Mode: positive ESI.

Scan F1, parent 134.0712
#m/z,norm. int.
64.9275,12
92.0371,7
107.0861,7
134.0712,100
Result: Likely formula C7H7N3 ([M+H]+, ion C7H8N3+). RT = 8.4 min

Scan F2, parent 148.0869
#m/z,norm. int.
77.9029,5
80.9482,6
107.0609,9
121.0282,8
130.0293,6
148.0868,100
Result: Ion formula C8H10N3+; adduct and structure open. May be an in-source fragment. RT = 8.5 min

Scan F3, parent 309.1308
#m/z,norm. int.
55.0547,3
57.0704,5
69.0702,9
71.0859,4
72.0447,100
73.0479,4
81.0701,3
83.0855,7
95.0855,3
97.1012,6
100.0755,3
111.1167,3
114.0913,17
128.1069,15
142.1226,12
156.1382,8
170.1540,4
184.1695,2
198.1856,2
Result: Ion formula probably C14H22NaO6+. This spectrum alone may not be enough to confirm it. Some main peaks are unassigned, so the spectrum may be mixed. RT = 8.6 min

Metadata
Source: Marinobacter
MS platform: Q Exactive
Preparation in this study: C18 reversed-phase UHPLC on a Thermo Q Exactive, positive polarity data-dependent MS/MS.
Data set: Bacterial inhibitory zone exp 20190118
Tags: bacteria
